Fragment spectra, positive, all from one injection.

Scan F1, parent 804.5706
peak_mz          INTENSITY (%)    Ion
83.086           2
89.060           2
101.060          2
101.096          2
103.076          15               C5H11O2+
115.076          4                C6H11O2+
117.091          20               C6H13O2+
131.070          100
132.074          6
175.133          8                C9H19O3+
189.112          8                C9H17O4+
233.174          2
247.154          3
Result: Ion C39H82NO15+, likely [M+NH4]+ of C39H78O15; structure open. (p = 0.76). Elutes at 307 s.
Ranked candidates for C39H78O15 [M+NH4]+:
- 0.07 CC(O)COC(C)COC(C)COC(C)COC(C)COC(C)COC(C)COC(C)COC(C)COC(C)COC(C)COC(C)COC(C)C(=O)O (in silico)
- 0.06 CC(O)COC(C)COC(C)COC(C)COC(C)COC(C)COC(C)COC(C)COC(C)COC(C)COC(C)COC(C)COCCC(=O)O
- 0.87 none of these

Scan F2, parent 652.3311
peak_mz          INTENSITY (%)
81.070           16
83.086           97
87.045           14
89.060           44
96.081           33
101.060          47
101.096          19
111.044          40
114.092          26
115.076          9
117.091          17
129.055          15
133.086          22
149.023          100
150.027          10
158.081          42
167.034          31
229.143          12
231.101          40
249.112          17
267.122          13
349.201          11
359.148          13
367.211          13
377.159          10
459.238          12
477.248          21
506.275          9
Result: Low-mass fragments fit 129.055 C6H9O3+, 117.091 C6H13O2+, 115.076 C6H11O2+, 114.092 C6H12NO+, 111.044 C6H7O2+, 101.096 C6H13O+, 101.060 C5H9O2+, 96.081 C6H10N+, 89.060 C4H9O2+, 87.045 C4H7O2+, 83.086 C6H11+, 81.070 C6H9+. Possible markers: 89.060 (polyethylene glycol unit). Tentative formulas, best first: C33H50NO12+ 0.16. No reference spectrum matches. Elutes at 307 s.

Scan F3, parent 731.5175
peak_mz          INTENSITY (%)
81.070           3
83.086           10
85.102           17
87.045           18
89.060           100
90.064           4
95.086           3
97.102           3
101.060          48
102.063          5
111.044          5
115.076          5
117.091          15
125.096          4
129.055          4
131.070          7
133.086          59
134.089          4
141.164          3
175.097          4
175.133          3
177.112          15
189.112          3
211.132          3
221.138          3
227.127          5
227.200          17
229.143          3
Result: Low-mass fragments fit 117.091 C6H13O2+, 115.076 C6H11O2+, 111.044 C6H7O2+, 101.060 C5H9O2+, 89.060 C4H9O2+, 87.045 C4H7O2+, 85.102 C6H13+, 83.086 C6H11+. Possible markers: 89.060 (polyethylene glycol unit). No formula scored well. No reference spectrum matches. Elutes at 311 s.

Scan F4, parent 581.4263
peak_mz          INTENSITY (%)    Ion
81.070           16               C6H9+
83.086           4                C6H11+
85.102           3
87.045           5                C4H7O2+
89.060           14               C4H9O2+
97.065           10               C6H9O+
99.081           48               C6H11O+
100.084          3
101.060          4                C5H9O2+
101.096          12               C6H13O+
115.076          48               C6H11O2+
116.079          3
117.091          23               C6H13O2+
121.065          5                C8H9O+
133.086          11
157.122          100              C9H17O2+
158.126          10
165.091          5                C10H13O2+
175.133          7                C9H19O3+
177.112          2
215.164          4                C12H23O3+
227.200          15               C14H27O2+
247.205          2
291.233          3
359.206          6
447.347          3
485.347          8                C27H49O7+
502.374          2
Result: Ion C30H61O10+, likely [M+H]+ of C30H60O10; structure open. (p = 0.79). Elutes at 313 s.
Ranked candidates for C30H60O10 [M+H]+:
- 0.06 C=CCOCC(C)OCC(C)OCC(C)OCC(C)OCC(C)OCC(C)OCC(C)OCC(C)OCC(C)O (in silico)
- 0.05 1,5,9,13,17,21,25,29,33,37-decaoxacyclotetracontane, C1COCCCOCCCOCCCOCCCOCCCOCCCOCCCOCCCOCCCOC1
- 0.89 none of these

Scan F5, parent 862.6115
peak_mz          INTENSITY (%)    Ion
83.086           4
87.045           2
89.060           5                C4H9O2+
99.081           2
101.060          3
101.097          3
103.076          14               C5H11O2+
111.044          3
115.076          5                C6H11O2+
117.091          23               C6H13O2+
129.055          2
131.070          100
132.074          7
133.086          3
175.133          9                C9H19O3+
189.112          8                C9H17O4+
233.174          2
247.154          2
447.347          3
Result: Tentative composition C42H88NO16+. (p = 0.57). Elutes at 313 s.
Ranked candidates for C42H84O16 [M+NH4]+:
- 0.08 CC(O)COC(C)COC(C)COC(C)COC(C)COC(C)COC(C)COC(C)COC(C)COC(C)COC(C)COC(C)COC(C)COC(C)C(=O)O (in silico)
- 0.05 CC(O)COC(C)COC(C)COC(C)COC(C)COC(C)COC(C)COC(C)COC(C)COC(C)COC(C)COC(C)COC(C)COCCC(=O)O
- 0.87 none of these

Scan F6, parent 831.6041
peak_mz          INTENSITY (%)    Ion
83.086           2
87.045           4
89.060           4
97.065           4
99.081           7                C6H11O+
101.060          3
101.097          5                C6H13O+
115.076          20               C6H11O2+
117.091          100              C6H13O2+
118.095          7
133.086          2
157.122          3
175.133          32               C9H19O3+
176.136          3
233.175          8                C12H25O4+
447.347          3
Result: [M+H]+ of C42H86O15, probably CC(O)COC(C)COC(C)COC(C)COC(C)COC(C)COC(C)COC(C)COC(C)COC(C)COC(C)COC(C)COC(C)COC(C)CO. (p = 0.74). Elutes at 314 s.
Ranked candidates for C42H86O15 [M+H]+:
- 0.74 CC(O)COC(C)COC(C)COC(C)COC(C)COC(C)COC(C)COC(C)COC(C)COC(C)COC(C)COC(C)COC(C)COC(C)CO
- 0.03 OCCCOCCCOCCCOCCCOCCCOCCCOCCCOCCCOCCCOCCCOCCCOCCCOCCCOCCCO
- 0.23 none of these

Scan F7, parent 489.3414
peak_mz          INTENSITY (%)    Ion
81.070           2                C6H9+
83.086           3                C6H11+
85.102           2                C6H13+
87.045           2                C4H7O2+
89.060           13               C4H9O2+
90.063           1
93.070           1                C7H9+
95.086           2                C7H11+
97.102           2                C7H13+
101.060          5                C5H9O2+
105.070          2                C8H9+
107.086          1                C8H11+
109.102          2                C8H13+
111.044          1                C6H7O2+
115.076          1                C6H11O2+
117.091          4                C6H13O2+
121.065          1                C8H9O+
121.101          1                C9H13+
125.096          1                C8H13O+
131.070          2
133.086          7
143.070          1                C7H11O3+
175.133          1                C9H19O3+
177.113          2
239.149          1                C10H23O6+
447.346          1
453.324          1
489.340          100              C24H50NaO8+ precursor
Result: Tentative composition C24H50NaO8+. This ion alone may not settle the call. (p = 0.71). Elutes at 315 s.

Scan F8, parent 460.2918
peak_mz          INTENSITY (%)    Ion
83.086           3
85.102           16               C6H13+
87.045           3
89.060           100              C4H9O2+
90.064           6
97.102           4
99.117           2
107.071          6                C4H11O3+
111.117          2
117.091          3
133.086          46
134.089          3
151.096          6                C6H15O4+
177.112          12
195.123          44               C8H19O5+
196.126          4
257.247          5                C16H33O2+
363.310          100              C20H43O5+
364.314          27
365.316          3
Result: [M+NH4]+ of C20H42O8S; probably CCCCCCCCCCCCOCCOCCOCCOCCOS(=O)(=O)O or a near isomer. Class: Organic sulfuric acids and derivatives. (p = 0.74). Elutes at 315 s.
Ranked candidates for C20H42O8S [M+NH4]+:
- 0.74 CCCCCCCCCCCCOCCOCCOCCOCCOS(=O)(=O)O
- 0.26 none of these

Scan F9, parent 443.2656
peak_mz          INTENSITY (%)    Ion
81.070           3
83.086           3
85.102           15               C6H13+
87.045           4
89.060           100              C4H9O2+
90.063           5
95.086           2
97.102           4
99.117           2
101.060          4                C5H9O2+
107.071          6                C4H11O3+
109.101          2
115.076          2
117.091          4                C6H13O2+
133.086          42
134.089          3
151.096          6                C6H15O4+
177.112          11
195.123          36               C8H19O5+
196.126          4
257.247          4
363.310          34               C20H43O5+
364.313          9
Result: [M+H]+ of C20H42O8S; probably CCCCCCCCCCCCOCCOCCOCCOCCOS(=O)(=O)O or a near isomer. (p = 0.73). Elutes at 315 s.
Ranked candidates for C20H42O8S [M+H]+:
- 0.73 CCCCCCCCCCCCOCCOCCOCCOCCOS(=O)(=O)O
- 0.27 none of these

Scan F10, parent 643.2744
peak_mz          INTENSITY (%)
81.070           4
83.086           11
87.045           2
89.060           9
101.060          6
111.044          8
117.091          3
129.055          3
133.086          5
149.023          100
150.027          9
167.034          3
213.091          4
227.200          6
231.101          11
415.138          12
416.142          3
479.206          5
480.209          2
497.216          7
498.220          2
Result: Low-mass fragments fit 111.044 C6H7O2+, 101.060 C5H9O2+, 89.060 C4H9O2+, 83.086 C6H11+. No formula scored well. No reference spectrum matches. Elutes at 317 s.

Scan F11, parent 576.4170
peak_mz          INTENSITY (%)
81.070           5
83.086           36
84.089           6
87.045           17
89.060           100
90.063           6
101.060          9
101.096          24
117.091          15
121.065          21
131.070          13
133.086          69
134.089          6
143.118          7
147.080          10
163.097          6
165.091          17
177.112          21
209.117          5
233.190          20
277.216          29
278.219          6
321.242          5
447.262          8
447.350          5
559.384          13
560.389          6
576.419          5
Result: Low-mass fragments fit 163.097 C7H15O4+, 121.065 C8H9O+, 117.091 C6H13O2+, 101.096 C6H13O+, 101.060 C5H9O2+, 89.060 C4H9O2+, 87.045 C4H7O2+, 83.086 C6H11+, 81.070 C6H9+. Possible markers: 89.060 (polyethylene glycol unit). No formula scored well. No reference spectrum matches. Elutes at 318 s.

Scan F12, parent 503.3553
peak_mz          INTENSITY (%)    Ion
81.070           2
83.086           3                C6H11+
85.102           9                C6H13+
87.045           5                C4H7O2+
89.060           53               C4H9O2+
90.064           2
95.086           2
97.102           3                C7H13+
101.060          5                C5H9O2+
103.039          2
109.102          1
111.117          1
115.076          2
117.091          5                C6H13O2+
121.065          2
131.070          2
133.086          32
134.089          2
151.096          2                C6H15O4+
177.112          7
195.123          2
213.112          2
239.149          11               C10H23O6+
257.247          3                C16H33O2+
301.273          2
407.336          41               C22H47O6+
408.340          8
503.355          100              C25H52NaO8+ precursor
Result: Ion C25H52NaO8+, likely [M+Na]+ of C25H52O8; structure open. This ion alone may not settle the call. (p = 0.79). Elutes at 318 s.

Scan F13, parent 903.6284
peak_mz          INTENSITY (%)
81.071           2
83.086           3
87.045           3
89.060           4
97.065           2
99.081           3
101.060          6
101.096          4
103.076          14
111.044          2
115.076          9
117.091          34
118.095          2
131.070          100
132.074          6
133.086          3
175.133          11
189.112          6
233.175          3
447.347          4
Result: Low-mass fragments fit 117.091 C6H13O2+, 115.076 C6H11O2+, 103.076 C5H11O2+, 101.060 C5H9O2+. No formula scored well. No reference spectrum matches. Elutes at 320 s.

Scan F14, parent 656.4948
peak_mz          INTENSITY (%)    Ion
81.071           10               C6H9+
83.086           3
85.102           5                C6H13+
87.045           7                C4H7O2+
89.060           32               C4H9O2+
97.065           6                C6H9O+
99.081           38               C6H11O+
100.084          2
101.060          2
101.097          10               C6H13O+
115.076          35               C6H11O2+
116.079          2
117.091          22               C6H13O2+
133.086          16
157.122          100              C9H17O2+
158.126          11
159.138          2
175.133          8                C9H19O3+
177.112          4
215.164          11               C12H23O3+
227.200          4                C14H27O2+
233.175          4
447.347          2
Result: Ion C33H70NO11+, likely [M+NH4]+ of C33H66O11; structure open. Class: Organooxygen compounds. (p = 0.86). Elutes at 320 s.
Ranked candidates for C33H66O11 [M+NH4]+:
- 0.15 C=CCOCC(C)OCC(C)OCC(C)OCC(C)OCC(C)OCC(C)OCC(C)OCC(C)OCC(C)OCC(C)O (in silico)
- 0.05 C=CCOC(C)COC(C)COC(C)COC(C)COC(C)COC(C)COC(C)COC(C)COC(C)COC(C)CO (in silico)
- 0.80 none of these

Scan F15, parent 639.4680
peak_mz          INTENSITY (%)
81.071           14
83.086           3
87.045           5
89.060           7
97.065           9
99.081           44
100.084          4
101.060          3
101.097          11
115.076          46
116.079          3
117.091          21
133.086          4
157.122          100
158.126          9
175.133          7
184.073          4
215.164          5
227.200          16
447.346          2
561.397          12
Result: Tentative formulas, best first: C33H67O11+ 0.82. The first would be C33H66O11 as [M+H]+. Assuming C33H67O11+: assigned ions: 227.200 C14H27O2+, 215.164 C12H23O3+, 175.133 C9H19O3+, 157.122 C9H17O2+, 117.091 C6H13O2+, 115.076 C6H11O2+, 101.097 C6H13O+, 99.081 C6H11O+, 97.065 C6H9O+, 89.060 C4H9O2+, 87.045 C4H7O2+, 81.071 C6H9+. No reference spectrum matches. Elutes at 320 s.

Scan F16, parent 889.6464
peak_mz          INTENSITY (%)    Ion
81.070           2
87.045           4
97.065           5                C6H9O+
99.081           8                C6H11O+
101.060          4                C5H9O2+
101.097          6                C6H13O+
115.076          24               C6H11O2+
117.091          100              C6H13O2+
118.095          7
157.122          4                C9H17O2+
159.138          2
175.133          33               C9H19O3+
176.136          3
233.175          9                C12H25O4+
447.346          3
Result: [M+H]+ of C45H92O16, probably CC(O)COC(C)COC(C)COC(C)COC(C)COC(C)COC(C)COC(C)COC(C)COC(C)COC(C)COC(C)COC(C)COC(C)COC(C)CO. Class: Organooxygen compounds. (p = 0.74). Elutes at 321 s.
Ranked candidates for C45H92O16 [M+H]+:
- 0.74 CC(O)COC(C)COC(C)COC(C)COC(C)COC(C)COC(C)COC(C)COC(C)COC(C)COC(C)COC(C)COC(C)COC(C)COC(C)CO
- 0.26 none of these

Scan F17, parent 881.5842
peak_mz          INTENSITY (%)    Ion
83.086           4
85.102           15               C6H13+
87.045           42               C4H7O2+
89.060           100              C4H9O2+
90.064           4
91.055           3
117.091          5                C6H13O2+
121.065          11               C8H9O+
131.070          13
133.086          61
134.089          4
135.080          4
147.080          8                C10H11O+
149.023          3
149.096          6                C10H13O+
163.112          4
165.091          5                C10H13O2+
175.097          7                C8H15O4+
177.112          14
191.106          3
193.122          3
211.133          3
247.205          18               C17H27O+
248.209          3
273.221          3
289.252          2
291.232          19               C19H31O2+
292.235          4
Result: [M+H]+ of C45H84O16; a weak lead is CCCCCCCCCc1ccc(OCCOCCOCCOCCOCCOCCOCCOCCOCCOCCOCCOCCOCCOCCOCCO)cc1 or something close to it. (p = 0.51). Elutes at 321 s.
Ranked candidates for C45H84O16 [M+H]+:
- 0.41 CCCCCCCCCc1ccc(OCCOCCOCCOCCOCCOCCOCCOCCOCCOCCOCCOCCOCCOCCOCCO)cc1
- 0.04 CCC(C)CCC(CC)c1ccc(OCCOCCOCCOCCOCCOCCOCCOCCOCCOCCOCCOCCOCCOCCOCCO)cc1
- 0.55 none of these

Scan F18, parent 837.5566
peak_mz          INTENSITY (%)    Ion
85.102           16               C6H13+
87.045           38               C4H7O2+
89.060           100              C4H9O2+
90.064           5
91.055           2
93.070           2
117.091          4
121.065          11               C8H9O+
131.070          12
133.086          61
134.089          4
135.081          3
147.080          8                C10H11O+
149.096          6                C10H13O+
163.112          3
165.091          5                C10H13O2+
175.097          6                C8H15O4+
177.112          15
191.107          3
193.122          3
247.206          17               C17H27O+
248.209          3
273.221          3
289.252          2
291.232          20               C19H31O2+
292.235          4
335.257          2
Result: [M+H]+ of C43H80O15; a weak lead is CCCCCCCCCc1ccc(OCCOCCOCCOCCOCCOCCOCCOCCOCCOCCOCCOCCOCCOCCO)cc1 or something close to it. (p = 0.51). Elutes at 322 s.
Ranked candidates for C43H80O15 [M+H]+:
- 0.42 CCCCCCCCCc1ccc(OCCOCCOCCOCCOCCOCCOCCOCCOCCOCCOCCOCCOCCOCCO)cc1
- 0.03 CCC(C)CCC(CC)c1ccc(OCCOCCOCCOCCOCCOCCOCCOCCOCCOCCOCCOCCOCCOCCO)cc1
- 0.55 none of these

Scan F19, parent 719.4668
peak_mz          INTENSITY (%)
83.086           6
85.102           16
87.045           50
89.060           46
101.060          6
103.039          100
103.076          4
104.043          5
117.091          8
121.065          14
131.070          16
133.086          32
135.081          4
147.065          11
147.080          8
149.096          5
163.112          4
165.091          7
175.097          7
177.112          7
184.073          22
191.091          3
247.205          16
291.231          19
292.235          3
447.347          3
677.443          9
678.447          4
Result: Low-mass fragments fit 121.065 C8H9O+, 117.091 C6H13O2+, 103.039 C4H7O3+, 101.060 C5H9O2+, 89.060 C4H9O2+, 87.045 C4H7O2+, 85.102 C6H13+, 83.086 C6H11+. Possible markers: 89.060 (polyethylene glycol unit). No formula scored well. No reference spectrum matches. Elutes at 325 s.

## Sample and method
Listed for the study as a whole: Homo sapiens, environmental samples
Instrument: Orbitrap (Q-Exactive)
Study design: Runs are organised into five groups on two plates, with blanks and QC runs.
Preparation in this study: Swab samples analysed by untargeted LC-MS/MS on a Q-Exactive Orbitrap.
This injection: material: swab
